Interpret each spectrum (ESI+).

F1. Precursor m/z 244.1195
[41.0382, 2232](C3H5+) [43.0169, 1405](C2H3O+) [53.0377, 1341](C4H5+) [55.0173, 2446](C3H3O+)
[55.0541, 3086](C4H7+) [56.0491, 3789](C3H6N+) [57.0329, 1330](C3H5O+) [67.0534, 1312](C5H7+)
[77.0378, 1481](C6H5+) [81.0333, 2956](C5H5O+) [84.0806, 9999](C5H10N+) [97.0285, 5707](C5H5O2+)
[100.0749, 6938](C5H10NO+) [112.0753, 2386](C6H10NO+)
Assignment: Composition C11H18NO5+; not identified further. This scan alone may not settle the call. Confidence 0.97. Observed at 7.5 min.
Structure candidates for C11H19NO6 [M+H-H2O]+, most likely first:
- O=C1CCCCN1CC1(O)OC(CO)C(O)C1O (in silico) 8%
- O=C1CCCCN1CC1(O)OCC(O)C(O)C1O (in silico) 3%
- something else 89%

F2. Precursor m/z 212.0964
[41.0381, 3918](C3H5+) [42.0333, 447](C2H4N+) [44.0493, 1755](C2H6N+) [45.0329, 1655](C2H5O+)
[46.0652, 1029](C2H8N+) [58.0648, 9999](C3H8N+ dimethyliminium) [59.0490, 694](C3H7O+) [70.0648, 1174](C4H8N+)
[72.0805, 2093](C4H10N+) [82.0643, 420](C5H8N+) [83.0603, 439] [88.0750, 1382](C4H10NO+)
[134.0594, 764]
Assignment: Likely C[N+](C)(CCO)CCCS(=O)(=O)[O-] (C7H18NO4S, [M]+). Class: Organic sulfonic acids and derivatives. Confidence 0.81. Observed at 7.6 min.
Structure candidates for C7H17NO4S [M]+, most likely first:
- C[N+](C)(CCO)CCCS(=O)(=O)[O-] 81%
- something else 19%

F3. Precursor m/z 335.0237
[91.0537, 1122](C7H7+) [119.0488, 726](C8H7O+) [128.0629, 421] [129.0691, 735]
[137.0231, 3315](C7H5O3+) [145.0286, 727](C9H5O2+) [153.0695, 1283](C12H9+) [157.0639, 727](C11H9O+)
[171.0809, 893](C12H11O+) [181.0647, 3025](C13H9O+) [199.0753, 5903](C13H11O2+) [227.0699, 2820](C14H11O3+)
[237.0549, 942](C15H9O3+ (H2O4S lost)) [255.0649, 9999](C15H11O4+ (SO3 lost))
Assignment: Tentatively [3-(4-hydroxyphenyl)-4-oxochromen-7-yl] hydrogen sulfate, O=c1c(-c2ccc(O)cc2)coc2cc(OS(=O)(=O)O)ccc12 or a related isomer (C15H10O7S, [M+H]+). Confidence 0.50. Observed at 7.8 min.
Structure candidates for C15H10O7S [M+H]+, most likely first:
- [3-(4-hydroxyphenyl)-4-oxochromen-7-yl] hydrogen sulfate, O=c1c(-c2ccc(O)cc2)coc2cc(OS(=O)(=O)O)ccc12 15%
- something else 85%

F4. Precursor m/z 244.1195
[41.0380, 2834](C3H5+) [43.0177, 1914](C2H3O+) [53.0382, 1866](C4H5+) [55.0174, 2717](C3H3O+)
[55.0538, 2771](C4H7+) [56.0494, 3908](C3H6N+) [57.0329, 1583](C3H5O+) [81.0333, 3147](C5H5O+)
[82.0646, 1942](C5H8N+) [84.0806, 9999](C5H10N+) [97.0283, 5922](C5H5O2+) [100.0754, 7436](C5H10NO+)
[109.0290, 2214](C6H5O2+) [112.0754, 1680](C6H10NO+)
Assignment: Ion C11H18NO5+, likely [M+H]+ of C11H17NO5; structure open. This scan alone may not settle the call. Confidence 0.71. Observed at 8.0 min.

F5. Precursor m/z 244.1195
[41.0380, 1695](C3H5+) [43.0174, 1847](C2H3O+) [55.0176, 2510](C3H3O+) [55.0538, 4272](C4H7+)
[56.0492, 4270](C3H6N+) [69.0338, 1770](C4H5O+) [70.0647, 2235](C4H8N+) [81.0335, 2240](C5H5O+)
[81.0428, 1626] [82.0643, 2007](C5H8N+) [84.0807, 9999](C5H10N+) [97.0283, 6498](C5H5O2+)
[100.0755, 6205](C5H10NO+) [112.0754, 2095](C6H10NO+)
Assignment: Ion C11H18NO5+, likely [M+H]+ of C11H17NO5; structure open. This scan alone may not settle the call. Confidence 0.71. Observed at 8.0 min.

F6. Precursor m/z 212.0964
[41.0382, 1421](C3H5+) [45.0327, 602](C2H5O+) [46.0648, 687](C2H8N+) [58.0648, 962](C3H8N+)
[59.0489, 931](C3H7O+) [72.0805, 2185](C4H10N+) [90.0912, 3818](C4H12NO+) [109.0760, 440]
[110.0707, 532] [123.0109, 3391](C3H7O3S+ (C4H11NO lost)) [125.0711, 885] [168.0688, 1877](C5H14NO3S+ (C2H4O lost))
[184.0968, 439] [212.0955, 9999](C7H18NO4S+ precursor)
Assignment: Composition C7H18NO4S+; not identified further. Confidence 1.00. Observed at 8.0 min.
Structure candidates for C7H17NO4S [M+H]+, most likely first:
- C[N+](C)(CCO)CCCS(=O)(=O)[O-] 30%
- something else 70%

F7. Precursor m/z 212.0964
[41.0381, 1280](C3H5+) [45.0337, 514](C2H5O+) [46.0648, 579](C2H8N+) [58.0647, 807](C3H8N+)
[59.0489, 923](C3H7O+) [72.0805, 2751](C4H10N+) [90.0912, 3735](C4H12NO+) [110.0707, 644]
[123.0109, 3318](C3H7O3S+ (C4H11NO lost)) [124.0875, 345] [125.0705, 731] [168.0690, 1722](C5H14NO3S+ (C2H4O lost))
[184.0978, 370] [212.0959, 9999](C7H18NO4S+ precursor)
Assignment: Composition C7H18NO4S+; not identified further. Confidence 1.00. Observed at 8.1 min.
Structure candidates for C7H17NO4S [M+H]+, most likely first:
- C[N+](C)(CCO)CCCS(=O)(=O)[O-] 30%
- something else 70%

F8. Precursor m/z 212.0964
[41.0382, 5278](C3H5+) [42.0337, 433](C2H4N+) [44.0492, 1643](C2H6N+) [45.0330, 2254](C2H5O+)
[46.0648, 1006](C2H8N+) [58.0651, 9999](C3H8N+ dimethyliminium) [59.0485, 918](C3H7O+) [68.0495, 445](C4H6N+)
[70.0647, 1916](C4H8N+) [72.0806, 2114](C4H10N+) [83.0608, 558] [88.0753, 1411](C4H10NO+)
[95.0611, 454] [125.0711, 523]
Assignment: Likely C[N+](C)(CCO)CCCS(=O)(=O)[O-] (C7H18NO4S, [M]+). Confidence 0.81. Observed at 8.1 min.
Structure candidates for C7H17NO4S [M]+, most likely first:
- C[N+](C)(CCO)CCCS(=O)(=O)[O-] 81%
- something else 19%

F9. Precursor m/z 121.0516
[43.0285, 179] [52.0180, 234](C3H2N+ (C2H3N3 lost)) [67.0288, 1276](C3H3N2+ (C2H2N2 lost)) [94.0398, 4436](C4H4N3+ (HCN lost))
[121.0507, 9999](C5H5N4+ precursor)
Assignment: Likely Purine, c1ncc2nc[nH]c2n1 (C5H4N4, [M+H]+). Confidence 0.86. Observed at 8.4 min.
Structure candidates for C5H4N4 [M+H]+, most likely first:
- Purine, c1ncc2nc[nH]c2n1 86%
- something else 14%

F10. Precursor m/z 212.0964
[41.0381, 1449](C3H5+) [45.0330, 571](C2H5O+) [46.0650, 732](C2H8N+) [58.0648, 1302](C3H8N+)
[59.0488, 1072](C3H7O+) [72.0804, 3147](C4H10N+) [88.0754, 354](C4H10NO+) [90.0910, 4414](C4H12NO+)
[110.0707, 975] [123.0109, 4250](C3H7O3S+ (C4H11NO lost)) [124.0866, 1087] [168.0686, 1940](C5H14NO3S+ (C2H4O lost))
[184.0973, 589] [212.0951, 9999](C7H18NO4S+ precursor)
Assignment: Composition C7H18NO4S+; not identified further. Confidence 1.00. Observed at 8.5 min.
Structure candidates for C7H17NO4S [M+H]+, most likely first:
- C[N+](C)(CCO)CCCS(=O)(=O)[O-] 30%
- something else 70%

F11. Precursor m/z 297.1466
[41.0381, 1560](C3H5+) [43.0169, 1063](C2H3O+) [56.0488, 821](C3H6N+) [60.0439, 948](C2H6NO+)
[67.0538, 1561](C5H7+) [84.0806, 9999](C5H10N+) [86.0959, 1781](C5H12N+) [126.0550, 9584](C6H8NO2+)
[138.0543, 1078](C7H8NO2+) [152.0699, 937](C8H10NO2+) [164.0703, 3344](C9H10NO2+) [192.1021, 5541](C11H14NO2+)
[194.1168, 1117](C11H16NO2+) [210.1123, 1799](C11H16NO3+ (C3H5NO2 lost))
Assignment: Best ion formula, uncertain: C14H21N2O5+. Class: Carboxylic acids and derivatives. Confidence 0.69. Observed at 8.5 min.
Structure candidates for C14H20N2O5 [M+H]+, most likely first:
- CC(=O)NC(CCCCn1cc(O)c(=O)cc1C)C(=O)O (in silico) 9%
- CC(=O)NC(CCCCn1ccc(=O)c(O)c1C)C(=O)O (in silico) 7%
- something else 84%

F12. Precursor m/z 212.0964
[41.0381, 1153](C3H5+) [45.0334, 576](C2H5O+) [46.0649, 487](C2H8N+) [58.0647, 1156](C3H8N+)
[59.0489, 1060](C3H7O+) [72.0806, 2350](C4H10N+) [88.0753, 367](C4H10NO+) [90.0913, 3979](C4H12NO+)
[110.0713, 768] [123.0109, 3125](C3H7O3S+ (C4H11NO lost)) [124.0868, 1157] [168.0691, 1831](C5H14NO3S+ (C2H4O lost))
[184.0975, 529] [212.0953, 9999](C7H18NO4S+ precursor)
Assignment: Composition C7H18NO4S+; not identified further. Class: Organic sulfonic acids and derivatives. Confidence 1.00. Observed at 8.6 min.
Structure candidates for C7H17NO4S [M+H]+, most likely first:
- C[N+](C)(CCO)CCCS(=O)(=O)[O-] 30%
- something else 70%

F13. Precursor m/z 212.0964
[41.0382, 5366](C3H5+) [42.0334, 595](C2H4N+) [44.0491, 1522](C2H6N+) [45.0331, 1721](C2H5O+)
[46.0649, 1041](C2H8N+) [56.0485, 546](C3H6N+) [58.0648, 9999](C3H8N+ dimethyliminium) [70.0648, 879](C4H8N+)
[72.0802, 2280](C4H10N+) [83.0600, 1037] [88.0754, 1349](C4H10NO+) [123.0102, 565](C3H7O3S+ (C4H11NO lost))
[124.0867, 823]
Assignment: Likely C[N+](C)(CCO)CCCS(=O)(=O)[O-] (C7H18NO4S, [M]+). Confidence 0.81. Observed at 8.6 min.
Structure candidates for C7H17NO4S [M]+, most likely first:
- C[N+](C)(CCO)CCCS(=O)(=O)[O-] 81%
- something else 19%

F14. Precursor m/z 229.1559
[58.0647, 839](C3H8N+) [59.0737, 294] [60.0807, 2102](C3H10N+ protonated trimethylamine) [70.0651, 7065](C4H8N+ pyrrolinium (proline/pyrrolidine immonium))
[86.0602, 919](C4H8NO+) [113.0709, 312](C5H9N2O+) [114.0552, 1471](C5H8NO2+) [116.0703, 820](C5H10NO2+)
[124.0759, 935](C7H10NO+) [142.0863, 6718](C7H12NO2+ (C4H9NO lost)) [170.0802, 547](C8H12NO3+ (C3H9N lost)) [184.0967, 4455](C9H14NO3+ (C2H7N lost))
[212.0921, 2279] [229.1546, 9999](C11H21N2O3+ precursor)
Assignment: Likely Tmap, CC(C(=O)N1CCCC1C(=O)[O-])[N+](C)(C)C (C11H21N2O3, [M]+). Class: Carboxylic acids and derivatives. Confidence 0.77. Observed at 8.8 min.
Structure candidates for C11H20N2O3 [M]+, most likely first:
- Tmap, CC(C(=O)N1CCCC1C(=O)[O-])[N+](C)(C)C 77%
- something else 23%

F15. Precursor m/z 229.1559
[58.0646, 926](C3H8N+) [60.0803, 1711](C3H10N+ protonated trimethylamine) [70.0648, 6005](C4H8N+ pyrrolinium (proline/pyrrolidine immonium)) [86.0598, 776](C4H8NO+)
[114.0549, 1409](C5H8NO2+) [116.0706, 817](C5H10NO2+) [124.0752, 774](C7H10NO+) [142.0861, 6791](C7H12NO2+ (C4H9NO lost))
[170.0819, 401](C8H12NO3+ (C3H9N lost)) [184.0967, 3960](C9H14NO3+ (C2H7N lost)) [212.0918, 1794] [229.1547, 9999](C11H21N2O3+ precursor)
Assignment: Likely Tmap, CC(C(=O)N1CCCC1C(=O)[O-])[N+](C)(C)C (C11H21N2O3, [M]+). Confidence 0.77. Observed at 8.8 min.
Structure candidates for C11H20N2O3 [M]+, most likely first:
- Tmap, CC(C(=O)N1CCCC1C(=O)[O-])[N+](C)(C)C 77%
- something else 23%

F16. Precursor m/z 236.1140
[43.0176, 917](C2H3O+) [60.0437, 2600](C2H6NO+) [68.0495, 917](C4H6N+) [80.0501, 1306](C5H6N+)
[84.0441, 8241](C4H6NO+) [96.0438, 3183](C5H6NO+) [98.0596, 3798](C5H8NO+) [109.0279, 1344](C6H5O2+)
[116.0714, 899](C5H10NO2+) [126.0549, 9999](C6H8NO2+) [127.0394, 1622](C6H7O3+) [138.0548, 7885](C7H8NO2+ (C2H10O4 lost))
[144.0655, 9560](C6H10NO3+ (C3H8O3 lost)) [168.0659, 889](C8H10NO3+ (CH8O3 lost))
Assignment: Likely Methyl 2-acetamido-2-deoxy-glucopyranoside, COC1OC(CO)C(O)C(O)C1NC(C)=O or a close isomer (C9H17NO6, [M+H]+). Class: Organooxygen compounds. Confidence 0.81. Observed at 8.8 min.
Structure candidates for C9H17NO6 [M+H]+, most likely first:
- Methyl 2-acetamido-2-deoxy-glucopyranoside, COC1OC(CO)C(O)C(O)C1NC(C)=O 29%
- COC1OC(CO)C(O)C(NC(C)=O)C1O 4%
- COC1OC(C(O)CO)C(O)C1NC(C)=O 3%
- something else 64%

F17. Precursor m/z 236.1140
[41.0377, 2568](C3H5+) [43.0176, 9999](C2H3O+) [53.0388, 5004](C4H5+) [56.0493, 4829](C3H6N+)
[68.0488, 3872](C4H6N+) [69.0333, 4494](C4H5O+) [70.0284, 2301](C3H4NO+) [70.0648, 4104](C4H8N+)
[80.0485, 4345](C5H6N+) [81.0335, 4233](C5H5O+) [84.0442, 9359](C4H6NO+) [96.0447, 7489](C5H6NO+)
[97.0274, 3908](C5H5O2+) [98.0601, 4816](C5H8NO+)
Assignment: Tentatively Methyl 2-acetamido-2-deoxy-glucopyranoside, COC1OC(CO)C(O)C(O)C1NC(C)=O or a related isomer (C9H17NO6, [M+H]+). Confidence 0.54. Observed at 8.8 min.

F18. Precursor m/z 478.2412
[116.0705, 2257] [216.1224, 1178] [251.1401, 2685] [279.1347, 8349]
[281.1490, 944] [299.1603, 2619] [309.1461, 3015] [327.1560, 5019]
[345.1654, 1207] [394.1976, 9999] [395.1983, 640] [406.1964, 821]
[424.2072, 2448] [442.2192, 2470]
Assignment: Neutral losses: 3 H2O to 424.2072. Low-mass fragments fit 116.0705 C5H10NO2+. Formula: undetermined. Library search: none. Observed at 8.9 min.

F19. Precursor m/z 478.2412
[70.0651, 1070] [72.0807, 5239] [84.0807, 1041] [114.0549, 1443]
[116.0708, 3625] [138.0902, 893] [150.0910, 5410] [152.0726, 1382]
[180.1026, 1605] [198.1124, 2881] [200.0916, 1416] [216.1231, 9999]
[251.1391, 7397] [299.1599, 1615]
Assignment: Low-mass fragments fit 150.0910 C9H12NO+, 116.0708 C5H10NO2+, 114.0549 C5H8NO2+, 84.0807 C5H10N+, 72.0807 C4H10N+, 70.0651 C4H8N+. Formula: undetermined. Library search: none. Observed at 8.9 min.

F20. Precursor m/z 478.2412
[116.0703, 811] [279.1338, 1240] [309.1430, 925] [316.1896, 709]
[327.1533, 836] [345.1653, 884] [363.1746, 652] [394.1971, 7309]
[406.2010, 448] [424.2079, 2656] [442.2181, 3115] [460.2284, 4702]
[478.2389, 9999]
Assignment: Neutral losses: H2O to 460.2284. Low-mass fragments fit 116.0703 C5H10NO2+. Candidate ion formulas, none certain: C20H36N3O10+ (72% of fragment height). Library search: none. Observed at 8.9 min.

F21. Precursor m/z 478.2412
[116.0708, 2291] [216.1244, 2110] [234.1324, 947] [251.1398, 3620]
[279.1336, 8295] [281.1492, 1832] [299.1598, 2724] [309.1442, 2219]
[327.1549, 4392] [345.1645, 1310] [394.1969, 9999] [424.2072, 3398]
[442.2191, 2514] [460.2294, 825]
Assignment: Neutral losses: 3 H2O to 424.2072. Low-mass fragments fit 116.0708 C5H10NO2+. Formula: undetermined. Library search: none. Observed at 8.9 min.

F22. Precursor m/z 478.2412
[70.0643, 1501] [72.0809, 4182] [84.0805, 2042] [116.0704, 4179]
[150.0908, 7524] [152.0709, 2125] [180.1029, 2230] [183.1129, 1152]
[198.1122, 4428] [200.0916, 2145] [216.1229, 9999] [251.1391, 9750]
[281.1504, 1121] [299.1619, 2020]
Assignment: Low-mass fragments fit 150.0908 C9H12NO+, 116.0704 C5H10NO2+, 84.0805 C5H10N+, 72.0809 C4H10N+. Possible markers: 84.0805 (lysine or pipecolate immonium). Formula: undetermined. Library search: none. Observed at 8.9 min.

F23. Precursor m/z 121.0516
[52.0181, 400](C3H2N+ (C2H3N3 lost)) [67.0288, 1048](C3H3N2+ (C2H2N2 lost)) [94.0401, 4807](C4H4N3+ (HCN lost)) [121.0509, 9999](C5H5N4+ precursor)
Assignment: Likely Purine, c1ncc2nc[nH]c2n1 (C5H4N4, [M+H]+). Confidence 0.86. Observed at 9.0 min.
Structure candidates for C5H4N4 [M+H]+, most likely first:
- Purine, c1ncc2nc[nH]c2n1 86%
- something else 14%

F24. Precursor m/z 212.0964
[41.0382, 5219](C3H5+) [44.0492, 1348](C2H6N+) [45.0331, 2095](C2H5O+) [46.0649, 1098](C2H8N+)
[58.0650, 9999](C3H8N+ dimethyliminium) [59.0488, 597](C3H7O+) [68.0488, 694](C4H6N+) [70.0653, 1333](C4H8N+)
[72.0804, 2372](C4H10N+) [83.0603, 1666] [88.0757, 1429](C4H10NO+) [95.0600, 640]
[96.0680, 729] [124.0867, 1376]
Assignment: Likely C[N+](C)(CCO)CCCS(=O)(=O)[O-] (C7H18NO4S, [M]+). Class: Organic sulfonic acids and derivatives. Confidence 0.80. Observed at 9.0 min.
Structure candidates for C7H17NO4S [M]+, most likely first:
- C[N+](C)(CCO)CCCS(=O)(=O)[O-] 80%
- something else 20%

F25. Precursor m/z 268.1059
[136.0618, 9999](C5H6N5+) [223.9764, 452] [250.9878, 1632] [268.1048, 4121](C10H14N5O4+ precursor)
Assignment: Ion C10H14N5O4+, likely [M+H]+ of C10H13N5O4; structure open. Confidence 0.73. Observed at 9.0 min.
Structure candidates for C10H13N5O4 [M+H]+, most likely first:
- 2-(6-aminopurin-9-yl)-5-methoxyoxolane-3,4-diol, COC1OC(n2cnc3c(N)ncnc32)C(O)C1O 19%
- 2-(hydroxymethyl)-5-(2-imino-1H-purin-9-yl)oxolane-3,4-diol, N=c1nc2c(c[nH]1)ncn2C1OC(CO)C(O)C1O 9%
- Adenosine, Nc1ncnc2c1ncn2C1OC(CO)C(O)C1O 7%
- something else 65%

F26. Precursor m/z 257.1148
[108.0437, 227](C6H6NO+) [125.0708, 3498](C6H9N2O+) [240.0865, 1143](C11H14NO5+ (NH3 lost)) [257.1134, 9999](C11H17N2O5+ precursor)
Assignment: Tentatively 1-(beta-Ribofuranosyl)-1,4-dihydronicotinamide, NC(=O)C1=CN(C2OC(CO)C(O)C2O)C=CC1 (C11H16N2O5, [M+H]+). Confidence 0.56. Observed at 9.2 min.
Structure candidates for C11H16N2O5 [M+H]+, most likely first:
- 1-(beta-Ribofuranosyl)-1,4-dihydronicotinamide, NC(=O)C1=CN(C2OC(CO)C(O)C2O)C=CC1 56%
- NC(=O)C1=CN(C2(O)COC(CO)C2O)C=CC1 3%
- something else 41%

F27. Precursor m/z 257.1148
[82.0648, 1594](C5H8N+) [96.0449, 459](C5H6NO+) [97.0278, 544](C5H5O2+) [108.0444, 5048](C6H6NO+)
[115.0386, 469](C5H7O3+) [125.0709, 9999](C6H9N2O+) [126.0789, 606] [149.0228, 1374](C8H5O3+)
[240.0865, 6264](C11H14NO5+ (NH3 lost)) [257.1133, 6415](C11H17N2O5+ precursor)
Assignment: Tentatively 1-(beta-Ribofuranosyl)-1,4-dihydronicotinamide, NC(=O)C1=CN(C2OC(CO)C(O)C2O)C=CC1 (C11H16N2O5, [M+H]+). Confidence 0.50. Observed at 9.2 min.
Structure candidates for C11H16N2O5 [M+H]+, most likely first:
- 1-(beta-Ribofuranosyl)-1,4-dihydronicotinamide, NC(=O)C1=CN(C2OC(CO)C(O)C2O)C=CC1 50%
- something else 50%

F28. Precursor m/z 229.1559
[58.0648, 944](C3H8N+) [60.0806, 1435](C3H10N+ protonated trimethylamine) [70.0650, 5307](C4H8N+ pyrrolinium (proline/pyrrolidine immonium)) [86.0598, 268](C4H8NO+)
[114.0551, 848](C5H8NO2+) [116.0700, 387](C5H10NO2+) [124.0752, 676](C7H10NO+) [142.0863, 6127](C7H12NO2+ (C4H9NO lost))
[170.0805, 311](C8H12NO3+ (C3H9N lost)) [183.0918, 1205] [184.0968, 1494](C9H14NO3+ (C2H7N lost)) [212.0911, 573]
[229.1547, 9999](C11H21N2O3+ precursor)
Assignment: Likely Tmap, CC(C(=O)N1CCCC1C(=O)[O-])[N+](C)(C)C (C11H21N2O3, [M]+). Confidence 0.77. Observed at 9.3 min.
Structure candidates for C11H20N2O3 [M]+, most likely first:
- Tmap, CC(C(=O)N1CCCC1C(=O)[O-])[N+](C)(C)C 77%
- something else 23%

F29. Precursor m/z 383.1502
[56.0492, 6938](C3H6N+) [61.0105, 9999](C2H5S+) [75.0263, 2480](C3H7S+) [81.0337, 4431](C5H5O+)
[85.0277, 2209](C4H5O2+) [97.0278, 1792](C5H5O2+) [104.0529, 5200](C4H10NS+) [113.0706, 2099](C5H9N2O+)
[122.0597, 1703](C7H8NO+) [134.0598, 1781](C8H8NO+) [136.0758, 1680](C8H10NO+) [164.0705, 3647](C9H10NO2+)
[168.0652, 2445](C8H10NO3+) [200.0914, 2881](C9H14NO4+)
Assignment: Ion C14H27N2O8S+, likely [M+H]+ of C14H26N2O8S; structure open. Class: Carboxylic acids and derivatives. This scan alone may not settle the call. Confidence 0.90. Observed at 9.4 min.
Structure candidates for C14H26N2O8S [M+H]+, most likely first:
- CSCCC(NCC(=O)C(O)C(O)C(O)CO)C(=O)NC(C)C(=O)O (in silico) 8%
- CSCCC(NC(=O)C(C)NCC(=O)C(O)C(O)C(O)CO)C(=O)O (in silico) 3%
- something else 89%

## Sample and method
Source: Mus musculus
MS platform: Agilent 6545 series quadrupole
Time: day 14
Mouse group: C
Material: feces
Strain: C57BL/6
Study: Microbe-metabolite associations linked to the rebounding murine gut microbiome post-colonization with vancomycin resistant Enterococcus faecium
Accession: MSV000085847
